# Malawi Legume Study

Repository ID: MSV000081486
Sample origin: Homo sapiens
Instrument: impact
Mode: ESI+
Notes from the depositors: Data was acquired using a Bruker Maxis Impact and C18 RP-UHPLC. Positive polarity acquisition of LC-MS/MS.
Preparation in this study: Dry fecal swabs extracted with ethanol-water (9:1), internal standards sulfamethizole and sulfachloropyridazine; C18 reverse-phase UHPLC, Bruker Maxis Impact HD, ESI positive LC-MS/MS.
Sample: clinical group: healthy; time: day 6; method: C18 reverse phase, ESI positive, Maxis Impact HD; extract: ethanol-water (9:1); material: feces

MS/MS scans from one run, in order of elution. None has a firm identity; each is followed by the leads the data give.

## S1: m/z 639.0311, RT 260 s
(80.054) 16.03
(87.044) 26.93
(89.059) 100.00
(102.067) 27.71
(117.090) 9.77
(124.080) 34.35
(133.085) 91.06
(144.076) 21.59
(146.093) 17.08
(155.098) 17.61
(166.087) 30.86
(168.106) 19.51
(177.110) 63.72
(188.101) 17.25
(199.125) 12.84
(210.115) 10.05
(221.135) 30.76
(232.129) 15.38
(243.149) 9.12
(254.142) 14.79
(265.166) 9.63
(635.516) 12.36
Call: Fragments with one fitting formula: 89.059 C4H9O2+, 87.044 C4H7O2+. Possible markers: 89.059 (polyethylene glycol unit). No formula scored well. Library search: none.

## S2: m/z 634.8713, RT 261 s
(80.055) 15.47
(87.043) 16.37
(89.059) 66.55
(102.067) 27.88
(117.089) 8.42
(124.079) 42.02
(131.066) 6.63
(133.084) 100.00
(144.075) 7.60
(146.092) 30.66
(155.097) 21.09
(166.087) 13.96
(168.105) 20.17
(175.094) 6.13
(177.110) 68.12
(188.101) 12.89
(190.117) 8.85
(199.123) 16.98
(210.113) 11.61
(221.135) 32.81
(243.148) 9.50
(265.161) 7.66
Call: Fragments with one fitting formula: 146.092 C5H12N3O2+, 89.059 C4H9O2+, 87.043 C4H7O2+. Possible markers: 89.059 (polyethylene glycol unit). No formula scored well. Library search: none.

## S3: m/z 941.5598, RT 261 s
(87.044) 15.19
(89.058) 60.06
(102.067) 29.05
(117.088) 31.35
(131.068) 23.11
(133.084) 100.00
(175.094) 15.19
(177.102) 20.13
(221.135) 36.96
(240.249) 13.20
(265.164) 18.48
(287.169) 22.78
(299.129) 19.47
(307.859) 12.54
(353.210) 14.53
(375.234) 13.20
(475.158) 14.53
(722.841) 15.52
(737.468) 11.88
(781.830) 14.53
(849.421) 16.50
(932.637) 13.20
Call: Fragments with one fitting formula: 87.044 C4H7O2+. No formula scored well. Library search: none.

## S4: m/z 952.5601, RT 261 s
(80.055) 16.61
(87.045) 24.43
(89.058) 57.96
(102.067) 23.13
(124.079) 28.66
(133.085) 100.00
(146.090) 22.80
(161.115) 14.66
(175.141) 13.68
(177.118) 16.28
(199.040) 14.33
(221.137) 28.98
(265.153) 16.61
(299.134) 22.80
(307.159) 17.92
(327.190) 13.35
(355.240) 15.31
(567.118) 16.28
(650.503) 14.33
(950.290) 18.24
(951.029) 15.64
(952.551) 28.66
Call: Tentative composition C52H83KNO12+. This ion alone may not settle the call.

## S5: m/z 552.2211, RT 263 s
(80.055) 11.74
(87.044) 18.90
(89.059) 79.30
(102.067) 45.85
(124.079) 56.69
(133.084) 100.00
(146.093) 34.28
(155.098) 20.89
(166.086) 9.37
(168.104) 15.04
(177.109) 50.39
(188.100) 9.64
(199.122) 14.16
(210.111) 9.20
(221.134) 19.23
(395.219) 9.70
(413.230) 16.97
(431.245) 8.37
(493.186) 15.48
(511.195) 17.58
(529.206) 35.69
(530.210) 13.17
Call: Fragments with one fitting formula: 89.059 C4H9O2+, 87.044 C4H7O2+. Possible markers: 89.059 (polyethylene glycol unit). No formula scored well. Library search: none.

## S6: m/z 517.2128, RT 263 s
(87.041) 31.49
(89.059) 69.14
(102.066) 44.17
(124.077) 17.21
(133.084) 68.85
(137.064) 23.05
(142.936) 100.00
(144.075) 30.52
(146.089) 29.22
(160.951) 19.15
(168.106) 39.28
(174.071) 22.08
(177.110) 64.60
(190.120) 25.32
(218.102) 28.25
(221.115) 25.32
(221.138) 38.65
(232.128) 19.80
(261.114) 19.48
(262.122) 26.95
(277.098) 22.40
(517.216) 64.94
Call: Fragments with one fitting formula: 124.077 C7H10NO+, 89.059 C4H9O2+. Possible markers: 89.059 (polyethylene glycol unit). No formula scored well. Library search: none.

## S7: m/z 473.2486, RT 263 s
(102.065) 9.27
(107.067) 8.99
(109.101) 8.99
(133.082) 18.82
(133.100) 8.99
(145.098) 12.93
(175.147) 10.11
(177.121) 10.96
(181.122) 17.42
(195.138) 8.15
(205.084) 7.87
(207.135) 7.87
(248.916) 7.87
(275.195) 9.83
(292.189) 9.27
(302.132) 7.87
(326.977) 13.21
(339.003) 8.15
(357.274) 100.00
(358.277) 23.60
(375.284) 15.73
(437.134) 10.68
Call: Fragments with one fitting formula: 109.101 C8H13+, 102.065 C3H8N3O+. No formula scored well. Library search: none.

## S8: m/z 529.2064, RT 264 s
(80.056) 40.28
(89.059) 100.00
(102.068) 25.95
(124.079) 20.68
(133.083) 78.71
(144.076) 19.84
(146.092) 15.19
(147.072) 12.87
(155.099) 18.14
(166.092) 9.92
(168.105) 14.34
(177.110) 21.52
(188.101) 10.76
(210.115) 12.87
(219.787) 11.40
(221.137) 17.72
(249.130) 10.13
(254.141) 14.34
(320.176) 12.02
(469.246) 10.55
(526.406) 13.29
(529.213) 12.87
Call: Fragments with one fitting formula: 146.092 C5H12N3O2+, 144.076 C5H10N3O2+, 89.059 C4H9O2+. Possible markers: 89.059 (polyethylene glycol unit). No formula scored well. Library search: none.

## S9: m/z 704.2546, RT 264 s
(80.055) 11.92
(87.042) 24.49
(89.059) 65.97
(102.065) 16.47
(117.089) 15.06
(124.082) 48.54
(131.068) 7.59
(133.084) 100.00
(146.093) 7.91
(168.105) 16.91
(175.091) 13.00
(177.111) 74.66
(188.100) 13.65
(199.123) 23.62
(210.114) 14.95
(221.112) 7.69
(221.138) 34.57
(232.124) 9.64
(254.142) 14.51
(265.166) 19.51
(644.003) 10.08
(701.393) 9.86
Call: Fragments with one fitting formula: 102.065 C3H8N3O+, 89.059 C4H9O2+. Possible markers: 89.059 (polyethylene glycol unit). No formula scored well. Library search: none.

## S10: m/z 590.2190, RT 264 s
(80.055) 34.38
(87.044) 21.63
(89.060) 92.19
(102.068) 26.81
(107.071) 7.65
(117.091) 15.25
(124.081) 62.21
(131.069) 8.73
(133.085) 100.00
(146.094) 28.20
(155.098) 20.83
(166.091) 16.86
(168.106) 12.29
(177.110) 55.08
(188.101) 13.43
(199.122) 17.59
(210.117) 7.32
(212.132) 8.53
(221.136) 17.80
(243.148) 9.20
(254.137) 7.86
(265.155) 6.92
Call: Fragments with one fitting formula: 89.060 C4H9O2+, 87.044 C4H7O2+. Possible markers: 89.060 (polyethylene glycol unit). No formula scored well. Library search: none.

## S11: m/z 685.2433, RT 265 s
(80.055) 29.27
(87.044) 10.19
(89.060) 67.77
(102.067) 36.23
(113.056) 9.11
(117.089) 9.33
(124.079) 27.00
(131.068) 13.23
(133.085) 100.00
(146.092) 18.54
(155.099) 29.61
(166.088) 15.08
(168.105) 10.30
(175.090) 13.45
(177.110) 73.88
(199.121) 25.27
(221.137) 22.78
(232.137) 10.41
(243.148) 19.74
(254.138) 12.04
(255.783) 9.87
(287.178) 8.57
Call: Fragments with one fitting formula: 166.088 C9H12NO2+, 89.060 C4H9O2+, 87.044 C4H7O2+. Possible markers: 89.060 (polyethylene glycol unit). No formula scored well. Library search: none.

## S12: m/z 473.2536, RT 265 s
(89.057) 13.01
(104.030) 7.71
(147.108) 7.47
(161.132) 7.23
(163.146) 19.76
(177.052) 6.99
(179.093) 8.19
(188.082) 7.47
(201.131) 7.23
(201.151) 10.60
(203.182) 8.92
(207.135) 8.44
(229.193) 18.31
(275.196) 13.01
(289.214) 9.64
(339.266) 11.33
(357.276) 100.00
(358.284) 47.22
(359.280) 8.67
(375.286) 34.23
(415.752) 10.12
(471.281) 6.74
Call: The ion is C24H41O7S+. A better scan would help confirm this. Some main peaks are unassigned, so the spectrum may be mixed.

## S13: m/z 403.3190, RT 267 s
(119.085) 8.78 <C9H11+>
(129.091) 7.56 <C7H13O2+>
(133.101) 8.11 <C10H13+>
(145.100) 7.67 <C11H13+>
(147.118) 4.78 <C11H15+>
(159.118) 4.56 <C12H15+>
(185.127) 6.00
(199.147) 6.67 <C15H19+>
(203.183) 6.67
(227.182) 7.00
(239.179) 6.11
(241.196) 5.78 <C18H25+>
(253.191) 8.22
(257.189) 5.55 <C18H25O+>
(339.215) 6.00
(349.277) 7.78
(367.296) 17.77
(368.298) 4.78
(385.309) 100.00 <C26H41O2+>
(386.311) 29.66
(387.315) 8.00
(403.318) 26.00 <C26H43O3+ (precursor)>
Call: The ion is C26H43O3+. A better scan would help confirm this.

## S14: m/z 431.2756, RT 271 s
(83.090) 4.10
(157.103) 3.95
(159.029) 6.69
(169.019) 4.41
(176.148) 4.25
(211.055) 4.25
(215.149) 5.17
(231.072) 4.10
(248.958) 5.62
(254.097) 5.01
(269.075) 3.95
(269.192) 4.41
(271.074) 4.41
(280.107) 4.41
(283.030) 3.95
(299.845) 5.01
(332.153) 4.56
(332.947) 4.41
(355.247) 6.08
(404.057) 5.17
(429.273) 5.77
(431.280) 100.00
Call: Tentative composition C24H40NaO5+. A better scan would help confirm this.

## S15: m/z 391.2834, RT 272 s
(119.088) 4.45
(121.101) 5.45 <C9H13+>
(131.086) 4.07 <C10H11+>
(135.118) 4.24 <C10H15+>
(143.086) 3.87
(145.101) 6.76 <C11H13+>
(147.118) 5.35 <C11H15+>
(157.101) 3.59
(159.117) 9.56 <C12H15+>
(161.133) 5.63 <C12H17+>
(185.131) 4.21 <C14H17+>
(201.163) 5.28 <C15H21+>
(207.136) 4.14
(213.164) 11.49 <C16H21+>
(261.186) 5.00 <C17H25O2+>
(273.188) 3.83
(337.252) 6.76 <C24H33O+>
(355.263) 100.00 <C24H35O2+>
(356.266) 33.18
(373.273) 23.44 <C24H37O3+>
(374.278) 7.84
(391.284) 8.18 <C24H39O4+ (precursor)>
Call: [M+H-H2O]+ of C24H40O5; probably cholic acid, CC(CCC(=O)O)C1CCC2C3C(O)CC4CC(O)CCC4(C)C3CC(O)C12C or a near isomer. Likely class: Steroids and steroid derivatives.
Ranked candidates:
cholic acid, CC(CCC(=O)O)C1CCC2C3C(O)CC4CC(O)CCC4(C)C3CC(O)C12C as [M+H-H2O]+: 0.36
CC(CCC(=O)O)C1CCC2C3CCC4CC(O)CCC4(C)C34OC4CC12C as [M+H]+: 0.04
3beta-Hydroxy-11-oxo-5beta-cholan-24-oic Acid, CC(CCC(=O)O)C1CCC2C3CCC4CC(O)CCC4(C)C3C(=O)CC12C as [M+H]+: 0.04
CC(CCC(=O)O)C1CCC2C3C(O)CC4CC(O)CCC4(C)C3C(O)CC12C as [M+H-H2O]+: 0.04
3alpha,12alpha,15alpha-Trihydroxy-5beta-cholan-24-oic Acid, CC(CCC(=O)O)C1CC(O)C2C3CCC4CC(O)CCC4(C)C3CC(O)C12C as [M+H-H2O]+: 0.04
none of these: 0.48

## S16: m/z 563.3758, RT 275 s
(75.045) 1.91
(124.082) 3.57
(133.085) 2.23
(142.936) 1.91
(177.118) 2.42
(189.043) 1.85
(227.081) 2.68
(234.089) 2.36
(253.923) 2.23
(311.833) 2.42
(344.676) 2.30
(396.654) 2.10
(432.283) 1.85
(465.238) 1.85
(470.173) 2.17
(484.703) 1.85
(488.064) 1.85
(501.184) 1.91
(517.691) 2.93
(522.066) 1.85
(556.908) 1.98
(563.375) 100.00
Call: The ion is C27H56NaO10+. This ion alone may not settle the call.

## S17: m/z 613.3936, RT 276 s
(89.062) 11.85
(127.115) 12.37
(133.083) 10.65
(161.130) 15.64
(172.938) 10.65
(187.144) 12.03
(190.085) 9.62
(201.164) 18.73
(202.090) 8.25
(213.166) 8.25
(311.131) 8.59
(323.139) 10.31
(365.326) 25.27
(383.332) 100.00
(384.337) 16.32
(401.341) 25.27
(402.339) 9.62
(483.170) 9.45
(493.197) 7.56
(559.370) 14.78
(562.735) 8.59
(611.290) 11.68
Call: Tentative composition C33H57O10+.

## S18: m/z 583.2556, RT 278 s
(89.060) 7.08
(91.058) 6.05
(149.096) 6.05 <C10H13O+>
(197.104) 6.91 <C8H13N4O2+>
(199.020) 7.43
(205.208) 6.56
(209.110) 15.20
(211.128) 8.29 <C7H19N2O5+>
(217.039) 6.56
(227.116) 6.74
(238.113) 7.95
(254.142) 8.12
(263.144) 7.08 <C19H19O+>
(270.128) 7.25 <C20H16N+>
(271.114) 9.67 <C20H15O+>
(279.106) 6.56
(297.124) 47.49 <C17H17N2O3+>
(298.128) 24.52 <C14H20NO6+>
(299.145) 13.99 <C22H19O+>
(352.949) 6.74
(528.747) 7.25
(583.253) 100.00 <C33H35N4O6+ (precursor)>
Call: Tentative composition C33H35N4O6+.
Ranked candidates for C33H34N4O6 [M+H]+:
C=Cc1c(C=C2NC(=O)C(CCC(=O)O)=C2C)[nH]c(C=c2[nH]c(=CC3=NC(=O)C(CCC(=O)O)=C3C)c(C)c2C=C)c1C: 0.10
C=CC1=C(C)C(=O)NC1=Cc1[nH]c(Cc2[nH]c3c(c2CCC(=O)O)C(C)C2=C(C=C)C(=O)NC2=C3)c(CCC(=O)O)c1C: 0.08
C=CC1=C(C)C(=O)NC1=Cc1[nH]c(C=c2[nH]c(=CC3=NC(=O)C(C)=C3C=C)c(C)c2CCC(=O)O)c(CCC(=O)O)c1C: 0.04
none of these: 0.78

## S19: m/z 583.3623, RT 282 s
(79.054) 9.05 <C6H7+>
(166.088) 11.17
(177.113) 18.09
(199.019) 33.53
(199.117) 9.05
(210.091) 12.50
(211.104) 8.78
(217.034) 30.61
(225.102) 10.64
(237.097) 10.11 <C9H17O7+>
(243.149) 8.78
(265.165) 8.78 <C12H25O6+>
(271.116) 13.84
(297.125) 100.00
(298.122) 19.68
(299.140) 11.71
(308.143) 9.84
(390.197) 9.84
(449.773) 10.64
(475.273) 9.57
(477.565) 10.38
(583.359) 90.17 <C33H52NaO7+ (precursor)>
Call: Tentative composition C33H52NaO7+. This ion alone may not settle the call.

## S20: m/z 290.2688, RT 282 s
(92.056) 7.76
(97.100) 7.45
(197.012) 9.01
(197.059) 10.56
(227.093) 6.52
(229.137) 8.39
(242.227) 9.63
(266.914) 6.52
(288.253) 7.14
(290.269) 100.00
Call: Tentative composition C16H36NO3+. A better scan would help confirm this.

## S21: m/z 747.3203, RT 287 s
(81.068) 6.85
(144.076) 8.12 <C5H10N3O2+>
(177.017) 6.60
(180.058) 7.36
(241.123) 9.90 <C16H17O2+>
(292.219) 8.12
(299.138) 100.00 <C17H19N2O3+>
(300.140) 26.15
(417.057) 7.62 <C18H13N2O10+>
(417.110) 7.62 <C23H17N2O6+>
(442.460) 8.12
(461.196) 29.69
(462.196) 9.39 <C20H32NO11+>
(463.195) 10.41
(571.364) 8.37
(585.241) 11.93
(585.273) 7.87
(655.538) 7.36
(659.767) 7.62
(705.964) 8.37
(708.153) 6.85
(747.311) 13.20
Call: Tentative composition C39H47N4O11+. A better scan would help confirm this.
Ranked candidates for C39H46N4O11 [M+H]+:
C=CC1=C(C)C(=Cc2[nH]c(Cc3[nH]c(C=C4NC(=O)C(C)=C4C=C)c(C)c3CCC(=O)OCC3OC(O)C(O)C(O)C3O)c(CCC(=O)O)c2C)NC1=O: 0.25
C=CC1=C(C)C(=Cc2[nH]c(Cc3[nH]c(C=C4NC(=O)C(C)=C4C=C)c(C)c3CCC(=O)O)c(CCC(=O)OC3OC(CO)C(O)C(O)C3O)c2C)NC1=O: 0.13
none of these: 0.62

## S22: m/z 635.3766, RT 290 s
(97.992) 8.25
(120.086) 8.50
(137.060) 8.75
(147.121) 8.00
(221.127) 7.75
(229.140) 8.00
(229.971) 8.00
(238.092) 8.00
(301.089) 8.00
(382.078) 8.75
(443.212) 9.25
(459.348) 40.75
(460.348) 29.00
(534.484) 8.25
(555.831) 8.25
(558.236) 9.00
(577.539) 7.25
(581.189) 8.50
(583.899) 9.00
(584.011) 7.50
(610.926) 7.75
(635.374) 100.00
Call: Tentative composition C33H56NaO10+.
